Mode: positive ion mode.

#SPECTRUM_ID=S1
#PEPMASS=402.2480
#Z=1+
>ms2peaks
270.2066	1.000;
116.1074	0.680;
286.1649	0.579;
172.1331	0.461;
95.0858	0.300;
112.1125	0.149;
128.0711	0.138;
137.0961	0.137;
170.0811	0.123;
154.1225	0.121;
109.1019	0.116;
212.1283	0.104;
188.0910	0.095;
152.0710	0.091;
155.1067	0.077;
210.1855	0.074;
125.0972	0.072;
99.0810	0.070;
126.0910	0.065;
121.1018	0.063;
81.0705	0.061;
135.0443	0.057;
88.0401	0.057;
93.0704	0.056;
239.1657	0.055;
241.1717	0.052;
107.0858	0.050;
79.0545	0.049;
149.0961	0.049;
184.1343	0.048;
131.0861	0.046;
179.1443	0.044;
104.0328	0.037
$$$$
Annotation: Ion formula probably C20H36NO7+. Retention time: 5.2 min.
Peak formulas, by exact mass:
- 79.0545 C6H7+
- 81.0705 C6H9+
- 88.0401 C3H6NO2+
- 93.0704 C7H9+
- 95.0858 C7H11+
- 99.0810 C6H11O+
- 107.0858 C8H11+
- 109.1019 C8H13+
- 112.1125 C7H14N+
- 116.1074 C6H14NO+
- 125.0972 C8H13O+
- 126.0910 C7H12NO+
- 128.0711 C6H10NO2+
- 131.0861 C10H11+
- 135.0443 C8H7O2+
- 137.0961 C9H13O+
- 149.0961 C10H13O+
- 152.0710 C8H10NO2+
- 154.1225 C9H16NO+
- 155.1067 C9H15O2+
- 170.0811 C8H12NO3+
- 172.1331 C9H18NO2+
- 179.1443 C12H19O+
- 184.1343 C10H18NO2+
- 210.1855 C13H24NO+ (C7H12O6 lost)
- 212.1283 C11H18NO3+ (C9H18O4 lost)
- 239.1657 C14H23O3+ (C6H13NO4 lost)
- 270.2066 C15H28NO3+ (C5H8O4 lost)

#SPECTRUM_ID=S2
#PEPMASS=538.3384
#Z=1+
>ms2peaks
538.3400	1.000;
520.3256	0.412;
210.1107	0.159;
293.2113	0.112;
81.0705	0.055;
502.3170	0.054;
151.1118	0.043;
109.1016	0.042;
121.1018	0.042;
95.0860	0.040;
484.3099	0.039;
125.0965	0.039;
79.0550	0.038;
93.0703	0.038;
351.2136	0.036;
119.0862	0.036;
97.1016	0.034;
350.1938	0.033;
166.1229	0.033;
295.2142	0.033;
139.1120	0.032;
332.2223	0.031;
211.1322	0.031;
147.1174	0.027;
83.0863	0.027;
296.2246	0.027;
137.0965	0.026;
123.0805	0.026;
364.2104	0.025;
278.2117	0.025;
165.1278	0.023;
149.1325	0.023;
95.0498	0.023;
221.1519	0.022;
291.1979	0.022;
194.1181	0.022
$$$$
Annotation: Low-mass fragments fit 166.1229 C10H16NO+, 165.1278 C11H17O+, 151.1118 C10H15O+, 149.1325 C11H17+, 139.1120 C9H15O+, 137.0965 C9H13O+, 125.0965 C8H13O+, 123.0805 C8H11O+, 119.0862 C9H11+, 109.1016 C8H13+, 97.1016 C7H13+, 95.0860 C7H11+, 95.0498 C6H7O+, 93.0703 C7H9+, 83.0863 C6H11+, 81.0705 C6H9+, 79.0550 C6H7+. Retention time: 5.2 min.

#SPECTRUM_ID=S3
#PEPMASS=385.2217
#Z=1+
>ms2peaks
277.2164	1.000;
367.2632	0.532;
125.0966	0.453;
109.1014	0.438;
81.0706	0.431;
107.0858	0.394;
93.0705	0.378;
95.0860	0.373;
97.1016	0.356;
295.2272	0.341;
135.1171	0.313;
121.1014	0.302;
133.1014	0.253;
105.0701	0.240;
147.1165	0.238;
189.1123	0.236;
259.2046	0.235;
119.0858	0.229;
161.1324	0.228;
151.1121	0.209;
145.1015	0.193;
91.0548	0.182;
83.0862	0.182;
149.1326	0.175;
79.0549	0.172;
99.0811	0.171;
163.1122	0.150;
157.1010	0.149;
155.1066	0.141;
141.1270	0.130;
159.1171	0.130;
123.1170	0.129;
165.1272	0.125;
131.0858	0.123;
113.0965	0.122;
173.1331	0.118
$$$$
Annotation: Low-mass fragments fit 173.1331 C13H17+, 163.1122 C11H15O+, 159.1171 C12H15+, 151.1121 C10H15O+, 149.1326 C11H17+, 145.1015 C11H13+, 131.0858 C10H11+, 125.0966 C8H13O+, 123.1170 C9H15+, 119.0858 C9H11+, 113.0965 C7H13O+, 109.1014 C8H13+, 107.0858 C8H11+, 105.0701 C8H9+, 99.0811 C6H11O+, 97.1016 C7H13+, 95.0860 C7H11+, 93.0705 C7H9+, 91.0548 C7H7+, 83.0862 C6H11+, 81.0706 C6H9+, 79.0549 C6H7+. Retention time: 5.2 min.

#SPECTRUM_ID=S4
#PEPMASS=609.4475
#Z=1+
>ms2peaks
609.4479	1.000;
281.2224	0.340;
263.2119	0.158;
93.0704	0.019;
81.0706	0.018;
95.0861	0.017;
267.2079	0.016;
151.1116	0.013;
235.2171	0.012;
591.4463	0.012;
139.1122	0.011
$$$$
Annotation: Low-mass fragments fit 93.0704 C7H9+, 81.0706 C6H9+. Retention time: 5.2 min.

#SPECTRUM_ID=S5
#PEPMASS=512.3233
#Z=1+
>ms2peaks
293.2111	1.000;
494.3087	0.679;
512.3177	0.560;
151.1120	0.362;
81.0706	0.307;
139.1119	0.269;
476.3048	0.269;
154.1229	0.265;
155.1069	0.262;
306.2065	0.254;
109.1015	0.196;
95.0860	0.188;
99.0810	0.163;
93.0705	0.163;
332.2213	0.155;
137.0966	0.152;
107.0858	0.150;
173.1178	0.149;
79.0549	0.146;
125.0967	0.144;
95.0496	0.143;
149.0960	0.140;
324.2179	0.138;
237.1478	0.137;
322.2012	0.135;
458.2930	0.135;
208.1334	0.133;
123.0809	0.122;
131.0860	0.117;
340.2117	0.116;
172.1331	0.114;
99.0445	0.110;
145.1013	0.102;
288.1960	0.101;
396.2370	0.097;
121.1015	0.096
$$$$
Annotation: Mass differences fit 2 H2O to 476.3048, 3 H2O to 458.2930. Low-mass fragments fit 173.1178 C9H17O3+, 155.1069 C9H15O2+, 154.1229 C9H16NO+, 151.1120 C10H15O+, 145.1013 C11H13+, 139.1119 C9H15O+, 137.0966 C9H13O+, 131.0860 C10H11+, 125.0967 C8H13O+, 123.0809 C8H11O+, 109.1015 C8H13+, 107.0858 C8H11+, 99.0810 C6H11O+, 99.0445 C5H7O2+, 95.0860 C7H11+, 95.0496 C6H7O+, 93.0705 C7H9+, 81.0706 C6H9+, 79.0549 C6H7+. Retention time: 5.2 min.

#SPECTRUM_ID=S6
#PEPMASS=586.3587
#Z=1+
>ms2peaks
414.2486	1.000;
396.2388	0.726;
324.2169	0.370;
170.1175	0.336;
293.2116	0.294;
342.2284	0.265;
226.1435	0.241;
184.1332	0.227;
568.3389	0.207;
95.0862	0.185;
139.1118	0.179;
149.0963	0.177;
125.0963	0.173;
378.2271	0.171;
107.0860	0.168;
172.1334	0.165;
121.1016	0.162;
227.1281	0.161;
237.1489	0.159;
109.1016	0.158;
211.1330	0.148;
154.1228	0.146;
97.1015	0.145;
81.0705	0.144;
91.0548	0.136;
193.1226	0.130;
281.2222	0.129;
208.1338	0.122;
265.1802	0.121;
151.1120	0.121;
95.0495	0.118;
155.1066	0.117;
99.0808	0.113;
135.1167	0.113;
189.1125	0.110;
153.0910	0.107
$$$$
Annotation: Tentative formulas, best first: C30H52NO10+ 0.72. Assuming C30H52NO10+: assigned ions: 414.2486 C21H36NO7+, 396.2388 C21H34NO6+, 342.2284 C18H32NO5+, 324.2169 C18H30NO4+, 293.2116 C18H29O3+, 265.1802 C16H25O3+, 237.1489 C14H21O3+, 227.1281 C12H19O4+, 211.1330 C12H19O3+, 208.1338 C12H18NO2+, 193.1226 C12H17O2+, 189.1125 C9H17O4+, 184.1332 C10H18NO2+, 172.1334 C9H18NO2+, 170.1175 C9H16NO2+, 155.1066 C9H15O2+, 154.1228 C9H16NO+, 153.0910 C9H13O2+, 151.1120 C10H15O+, 149.0963 C10H13O+, 139.1118 C9H15O+, 125.0963 C8H13O+, 109.1016 C8H13+, 107.0860 C8H11+, 99.0808 C6H11O+, 97.1015 C7H13+, 95.0862 C7H11+, 95.0495 C6H7O+, 91.0548 C7H7+, 81.0705 C6H9+. Retention time: 5.2 min.

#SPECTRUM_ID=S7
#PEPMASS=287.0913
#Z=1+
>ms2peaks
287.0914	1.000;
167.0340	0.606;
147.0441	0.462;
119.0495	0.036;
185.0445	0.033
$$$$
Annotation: Tentatively Sakuranetin, COc1cc(O)c2c(c1)OC(c1ccc(O)cc1)CC2=O (C16H14O5, [M+H]+). Likely class: Flavonoids. Retention time: 5.2 min.
Peak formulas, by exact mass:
- 119.0495 C8H7O+ (C8H8O4 lost)
- 147.0441 C9H7O2+ (C7H8O3 lost)
- 167.0340 C8H7O4+ (C8H8O lost)
- 185.0445 C8H9O5+ (C8H6 lost)
- 287.0914 C16H15O5+ (precursor)
Possible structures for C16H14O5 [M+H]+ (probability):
- 59% Sakuranetin, COc1cc(O)c2c(c1)OC(c1ccc(O)cc1)CC2=O
- 41% none of these

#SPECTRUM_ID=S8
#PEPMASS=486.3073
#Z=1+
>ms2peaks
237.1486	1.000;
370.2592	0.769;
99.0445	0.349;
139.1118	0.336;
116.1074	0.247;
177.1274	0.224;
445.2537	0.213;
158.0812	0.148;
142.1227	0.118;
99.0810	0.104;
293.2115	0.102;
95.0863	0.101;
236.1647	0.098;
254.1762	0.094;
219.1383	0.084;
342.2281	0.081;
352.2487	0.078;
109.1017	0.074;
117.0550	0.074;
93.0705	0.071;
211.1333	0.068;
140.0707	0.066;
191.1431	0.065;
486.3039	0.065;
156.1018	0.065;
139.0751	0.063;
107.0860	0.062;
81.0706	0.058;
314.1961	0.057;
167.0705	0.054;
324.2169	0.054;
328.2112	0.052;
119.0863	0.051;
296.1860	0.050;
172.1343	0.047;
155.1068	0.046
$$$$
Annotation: Tentative formulas, best first: C25H44NO8+ 0.52. The first would be C25H43NO8 as [M+H]+. Assuming C25H44NO8+: peaks explained: 370.2592 C20H36NO5+, 352.2487 C20H34NO4+, 342.2281 C18H32NO5+, 296.1860 C16H26NO4+, 293.2115 C18H29O3+, 254.1762 C14H24NO3+, 237.1486 C14H21O3+, 236.1647 C14H22NO2+, 219.1383 C14H19O2+, 211.1333 C12H19O3+, 191.1431 C13H19O+, 177.1274 C12H17O+, 172.1343 C9H18NO2+, 167.0705 C9H11O3+, 158.0812 C7H12NO3+, 156.1018 C8H14NO2+, 155.1068 C9H15O2+, 142.1227 C8H16NO+, 140.0707 C7H10NO2+, 139.1118 C9H15O+, 139.0751 C8H11O2+, 119.0863 C9H11+, 117.0550 C5H9O3+, 116.1074 C6H14NO+, 109.1017 C8H13+, 107.0860 C8H11+, 99.0810 C6H11O+, 99.0445 C5H7O2+, 95.0863 C7H11+, 93.0705 C7H9+, 81.0706 C6H9+. Retention time: 5.2 min.

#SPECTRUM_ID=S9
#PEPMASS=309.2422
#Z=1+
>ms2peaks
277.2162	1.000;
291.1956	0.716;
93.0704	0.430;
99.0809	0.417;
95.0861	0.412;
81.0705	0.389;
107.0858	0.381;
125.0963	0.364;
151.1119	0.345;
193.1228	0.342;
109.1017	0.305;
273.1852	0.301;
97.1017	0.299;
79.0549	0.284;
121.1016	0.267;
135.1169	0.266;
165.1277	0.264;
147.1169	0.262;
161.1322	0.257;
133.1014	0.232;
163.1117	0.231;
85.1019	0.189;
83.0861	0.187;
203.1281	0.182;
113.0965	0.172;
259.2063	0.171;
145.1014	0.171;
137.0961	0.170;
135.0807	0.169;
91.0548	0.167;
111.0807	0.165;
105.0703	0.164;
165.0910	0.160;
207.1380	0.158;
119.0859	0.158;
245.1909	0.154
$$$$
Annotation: The ion is C19H33O3+. Likely class: Fatty Acyls. A better scan would help confirm this. Retention time: 5.2 min.
Peak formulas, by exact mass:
- 79.0549 C6H7+
- 81.0705 C6H9+
- 83.0861 C6H11+
- 85.1019 C6H13+
- 91.0548 C7H7+
- 93.0704 C7H9+
- 95.0861 C7H11+
- 97.1017 C7H13+
- 99.0809 C6H11O+
- 105.0703 C8H9+
- 107.0858 C8H11+
- 109.1017 C8H13+
- 111.0807 C7H11O+ (C12H22O2 lost)
- 113.0965 C7H13O+ (C12H20O2 lost)
- 119.0859 C9H11+ (C10H22O3 lost)
- 125.0963 C8H13O+ (C11H20O2 lost)
- 135.0807 C9H11O+ (C10H22O2 lost)
- 137.0961 C9H13O+ (C10H20O2 lost)
- 145.1014 C11H13+ (C8H20O3 lost)
- 151.1119 C10H15O+ (C9H18O2 lost)
- 161.1322 C12H17+ (C7H16O3 lost)
- 163.1117 C11H15O+ (C8H18O2 lost)
- 165.0910 C10H13O2+ (C9H20O lost)
- 165.1277 C11H17O+ (C8H16O2 lost)
- 193.1228 C12H17O2+ (C7H16O lost)
- 207.1380 C13H19O2+ (C6H14O lost)
- 245.1909 C17H25O+ (C2H8O2 lost)
- 259.2063 C18H27O+ (CH6O2 lost)
- 277.2162 C18H29O2+ (CH4O lost)

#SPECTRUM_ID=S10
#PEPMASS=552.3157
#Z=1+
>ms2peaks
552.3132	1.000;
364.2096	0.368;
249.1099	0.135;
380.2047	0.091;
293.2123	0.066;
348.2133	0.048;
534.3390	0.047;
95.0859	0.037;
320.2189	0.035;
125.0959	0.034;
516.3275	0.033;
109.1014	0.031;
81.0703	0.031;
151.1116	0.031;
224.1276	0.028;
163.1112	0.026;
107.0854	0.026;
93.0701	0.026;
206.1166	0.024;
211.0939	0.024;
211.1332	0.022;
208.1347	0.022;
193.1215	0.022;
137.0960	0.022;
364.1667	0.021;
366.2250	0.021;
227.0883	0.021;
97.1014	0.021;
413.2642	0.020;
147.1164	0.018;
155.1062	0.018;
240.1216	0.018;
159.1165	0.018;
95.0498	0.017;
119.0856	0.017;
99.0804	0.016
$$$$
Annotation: Ion formula probably C27H47NNaO9+. This ion alone may not settle the call. Retention time: 5.3 min.
Peak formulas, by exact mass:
- 81.0703 C6H9+
- 93.0701 C7H9+
- 95.0498 C6H7O+
- 95.0859 C7H11+
- 97.1014 C7H13+
- 99.0804 C6H11O+
- 107.0854 C8H11+
- 109.1014 C8H13+
- 119.0856 C9H11+
- 125.0959 C8H13O+
- 137.0960 C9H13O+
- 151.1116 C10H15O+
- 159.1165 C12H15+
- 193.1215 C10H18NaO2+
- 206.1166 C10H17NNaO2+
- 208.1347 C12H18NO2+
- 211.0939 C9H16NaO4+
- 211.1332 C12H19O3+
- 240.1216 C10H19NNaO4+
- 249.1099 C12H18NaO4+
- 293.2123 C18H29O3+
- 364.2096 C18H31NNaO5+ (C9H16O4 lost)
- 380.2047 C18H31NNaO6+ (C9H16O3 lost)
- 552.3132 C27H47NNaO9+ (precursor)

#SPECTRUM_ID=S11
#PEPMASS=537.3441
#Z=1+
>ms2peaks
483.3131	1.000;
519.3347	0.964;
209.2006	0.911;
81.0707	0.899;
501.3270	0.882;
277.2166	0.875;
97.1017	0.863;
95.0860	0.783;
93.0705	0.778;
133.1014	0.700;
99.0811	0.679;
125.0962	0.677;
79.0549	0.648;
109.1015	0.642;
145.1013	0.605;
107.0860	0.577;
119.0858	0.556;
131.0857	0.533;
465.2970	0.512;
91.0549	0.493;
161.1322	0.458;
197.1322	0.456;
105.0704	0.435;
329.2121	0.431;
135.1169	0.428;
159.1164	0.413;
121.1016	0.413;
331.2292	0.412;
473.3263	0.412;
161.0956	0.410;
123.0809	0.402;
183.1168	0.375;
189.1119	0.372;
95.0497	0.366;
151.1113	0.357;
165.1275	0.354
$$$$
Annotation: Ion formula probably C30H49O8+. A better scan would help confirm this. Retention time: 5.3 min.
Peak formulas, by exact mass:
- 79.0549 C6H7+
- 81.0707 C6H9+
- 91.0549 C7H7+
- 93.0705 C7H9+
- 95.0497 C6H7O+
- 95.0860 C7H11+
- 97.1017 C7H13+
- 99.0811 C6H11O+
- 105.0704 C8H9+
- 107.0860 C8H11+
- 109.1015 C8H13+
- 119.0858 C9H11+
- 123.0809 C8H11O+
- 125.0962 C8H13O+
- 131.0857 C10H11+
- 145.1013 C11H13+
- 151.1113 C10H15O+
- 159.1164 C12H15+
- 161.1322 C12H17+
- 165.1275 C11H17O+
- 183.1168 C14H15+
- 189.1119 C9H17O4+
- 197.1322 C15H17+
- 277.2166 C18H29O2+
- 329.2121 C21H29O3+
- 473.3263 C29H45O5+ (CH2O2 + H2O lost)
- 483.3131 C30H43O5+ (3 H2O lost)
- 519.3347 C30H47O7+ (H2O lost)

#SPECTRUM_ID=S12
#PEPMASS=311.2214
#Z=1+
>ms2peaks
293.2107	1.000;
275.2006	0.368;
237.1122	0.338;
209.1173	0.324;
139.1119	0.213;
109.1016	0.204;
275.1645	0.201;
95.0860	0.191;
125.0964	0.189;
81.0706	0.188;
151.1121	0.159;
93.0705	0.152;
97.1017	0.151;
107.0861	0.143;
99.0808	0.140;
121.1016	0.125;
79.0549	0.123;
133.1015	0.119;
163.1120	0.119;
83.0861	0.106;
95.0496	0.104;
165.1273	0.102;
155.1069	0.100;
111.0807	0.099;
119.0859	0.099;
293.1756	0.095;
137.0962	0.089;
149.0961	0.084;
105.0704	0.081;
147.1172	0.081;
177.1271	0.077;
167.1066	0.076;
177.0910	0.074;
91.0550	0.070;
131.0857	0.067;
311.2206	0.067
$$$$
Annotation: The ion is C18H31O4+. Likely class: Fatty Acyls. Retention time: 5.3 min.
Peak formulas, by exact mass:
- 79.0549 C6H7+
- 81.0706 C6H9+
- 83.0861 C6H11+
- 91.0550 C7H7+
- 93.0705 C7H9+
- 95.0496 C6H7O+
- 95.0860 C7H11+
- 97.1017 C7H13+
- 99.0808 C6H11O+
- 105.0704 C8H9+
- 107.0861 C8H11+
- 109.1016 C8H13+
- 111.0807 C7H11O+
- 119.0859 C9H11+ (C9H20O4 lost)
- 125.0964 C8H13O+ (C10H18O3 lost)
- 131.0857 C10H11+ (C8H20O4 lost)
- 137.0962 C9H13O+ (C9H18O3 lost)
- 139.1119 C9H15O+ (C9H16O3 lost)
- 149.0961 C10H13O+ (C8H18O3 lost)
- 151.1121 C10H15O+ (C8H16O3 lost)
- 155.1069 C9H15O2+ (C9H16O2 lost)
- 163.1120 C11H15O+ (C7H16O3 lost)
- 165.1273 C11H17O+ (C7H14O3 lost)
- 167.1066 C10H15O2+ (C8H16O2 lost)
- 177.1271 C12H17O+ (C6H14O3 lost)
- 209.1173 C12H17O3+ (C6H14O lost)
- 275.2006 C18H27O2+ (2 H2O lost)
- 311.2206 C18H31O4+ (precursor)

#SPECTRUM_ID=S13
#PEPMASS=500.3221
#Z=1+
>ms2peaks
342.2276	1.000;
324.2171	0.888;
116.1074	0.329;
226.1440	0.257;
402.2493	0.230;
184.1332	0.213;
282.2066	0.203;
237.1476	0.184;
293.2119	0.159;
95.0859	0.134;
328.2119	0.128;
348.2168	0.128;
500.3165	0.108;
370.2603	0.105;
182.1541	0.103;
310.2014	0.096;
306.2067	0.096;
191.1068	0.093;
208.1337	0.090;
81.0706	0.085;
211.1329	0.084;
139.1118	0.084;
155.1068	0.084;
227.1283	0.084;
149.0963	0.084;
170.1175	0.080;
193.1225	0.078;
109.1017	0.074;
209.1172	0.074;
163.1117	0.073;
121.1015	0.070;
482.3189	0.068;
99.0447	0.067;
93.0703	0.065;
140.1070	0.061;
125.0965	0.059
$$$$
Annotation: Tentative formulas, best first: C26H46NO8+ 0.77. Assuming C26H46NO8+: peaks explained: 402.2493 C20H36NO7+, 370.2603 C20H36NO5+, 342.2276 C18H32NO5+, 328.2119 C17H30NO5+, 324.2171 C18H30NO4+, 310.2014 C17H28NO4+, 306.2067 C18H28NO3+, 293.2119 C18H29O3+, 282.2066 C16H28NO3+, 227.1283 C12H19O4+, 226.1440 C12H20NO3+, 211.1329 C12H19O3+, 209.1172 C12H17O3+, 208.1337 C12H18NO2+, 193.1225 C12H17O2+, 191.1068 C12H15O2+, 184.1332 C10H18NO2+, 182.1541 C11H20NO+, 170.1175 C9H16NO2+, 163.1117 C11H15O+, 155.1068 C9H15O2+, 149.0963 C10H13O+, 140.1070 C8H14NO+, 139.1118 C9H15O+, 125.0965 C8H13O+, 116.1074 C6H14NO+, 109.1017 C8H13+, 99.0447 C5H7O2+, 95.0859 C7H11+, 93.0703 C7H9+, 81.0706 C6H9+. Retention time: 5.3 min.

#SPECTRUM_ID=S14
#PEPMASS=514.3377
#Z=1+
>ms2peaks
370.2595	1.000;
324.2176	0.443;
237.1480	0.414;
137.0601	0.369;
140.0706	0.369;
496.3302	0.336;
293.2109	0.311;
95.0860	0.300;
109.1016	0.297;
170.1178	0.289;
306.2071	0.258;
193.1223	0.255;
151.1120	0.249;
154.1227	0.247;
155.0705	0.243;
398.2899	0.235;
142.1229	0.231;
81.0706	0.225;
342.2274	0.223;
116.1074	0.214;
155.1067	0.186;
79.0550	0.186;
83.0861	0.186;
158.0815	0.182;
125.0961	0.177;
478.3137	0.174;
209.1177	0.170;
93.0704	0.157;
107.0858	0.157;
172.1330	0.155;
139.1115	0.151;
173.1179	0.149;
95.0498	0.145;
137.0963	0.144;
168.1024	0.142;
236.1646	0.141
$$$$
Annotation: Ion formula probably C27H48NO8+. This ion alone may not settle the call. Retention time: 5.4 min.
Peak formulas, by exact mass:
- 79.0550 C6H7+
- 81.0706 C6H9+
- 83.0861 C6H11+
- 93.0704 C7H9+
- 95.0498 C6H7O+
- 95.0860 C7H11+
- 107.0858 C8H11+
- 109.1016 C8H13+
- 116.1074 C6H14NO+
- 125.0961 C8H13O+
- 137.0601 C8H9O2+
- 137.0963 C9H13O+
- 139.1115 C9H15O+
- 140.0706 C7H10NO2+
- 142.1229 C8H16NO+
- 151.1120 C10H15O+
- 154.1227 C9H16NO+
- 155.0705 C8H11O3+
- 155.1067 C9H15O2+
- 158.0815 C7H12NO3+
- 168.1024 C9H14NO2+
- 170.1178 C9H16NO2+
- 172.1330 C9H18NO2+
- 173.1179 C9H17O3+
- 193.1223 C12H17O2+
- 209.1177 C12H17O3+
- 236.1646 C14H22NO2+
- 306.2071 C18H28NO3+
- 324.2176 C18H30NO4+ (C9H18O4 lost)
- 370.2595 C20H36NO5+ (C7H12O3 lost)
- 496.3302 C27H46NO7+ (H2O lost)

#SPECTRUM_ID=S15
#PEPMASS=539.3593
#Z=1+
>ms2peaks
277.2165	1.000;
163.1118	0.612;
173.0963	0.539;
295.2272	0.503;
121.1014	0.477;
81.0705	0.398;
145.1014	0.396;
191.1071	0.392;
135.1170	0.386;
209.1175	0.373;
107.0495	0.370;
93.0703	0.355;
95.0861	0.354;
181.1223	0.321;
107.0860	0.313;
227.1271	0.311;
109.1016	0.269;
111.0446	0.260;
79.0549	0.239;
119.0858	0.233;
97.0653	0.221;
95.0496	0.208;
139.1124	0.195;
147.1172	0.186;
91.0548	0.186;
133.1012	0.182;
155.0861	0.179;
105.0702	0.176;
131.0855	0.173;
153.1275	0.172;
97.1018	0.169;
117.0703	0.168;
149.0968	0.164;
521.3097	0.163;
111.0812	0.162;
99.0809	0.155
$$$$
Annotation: Low-mass fragments fit 155.0861 C12H11+, 153.1275 C10H17O+, 149.0968 C10H13O+, 145.1014 C11H13+, 139.1124 C9H15O+, 131.0855 C10H11+, 119.0858 C9H11+, 117.0703 C9H9+, 111.0812 C7H11O+, 111.0446 C6H7O2+, 109.1016 C8H13+, 107.0860 C8H11+, 107.0495 C7H7O+, 105.0702 C8H9+, 99.0809 C6H11O+, 97.1018 C7H13+, 97.0653 C6H9O+, 95.0861 C7H11+, 95.0496 C6H7O+, 93.0703 C7H9+, 91.0548 C7H7+, 81.0705 C6H9+, 79.0549 C6H7+. Tentative formulas, best first: C31H47N4O4+ 0.16. Retention time: 5.4 min.

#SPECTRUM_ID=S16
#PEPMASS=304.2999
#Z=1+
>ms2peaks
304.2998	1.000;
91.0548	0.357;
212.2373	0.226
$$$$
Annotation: [M]+ of C21H38N: Benzododecinium, CCCCCCCCCCCC[N+](C)(C)Cc1ccccc1, or an isomer much like it. Retention time: 5.4 min.
Peak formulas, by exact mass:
- 91.0548 C7H7+
- 212.2373 C14H30N+ (C7H8 lost)
- 304.2998 C21H38N+ (precursor)
Possible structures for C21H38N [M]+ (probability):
- 97% Benzododecinium, CCCCCCCCCCCC[N+](C)(C)Cc1ccccc1
- 3% none of these

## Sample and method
Source: Mus musculus
MS platform: Q Exactive
Study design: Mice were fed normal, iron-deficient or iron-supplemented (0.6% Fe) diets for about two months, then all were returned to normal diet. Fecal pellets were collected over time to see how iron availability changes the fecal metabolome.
Treatment: iron-supplemented diet (0.6% Fe)
Health: healthy
Extract: methanol-water (4:1)
Time: day 68
Material: feces
Method: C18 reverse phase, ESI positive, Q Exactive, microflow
Project: 09182020 Mouse diet study microflow
Repository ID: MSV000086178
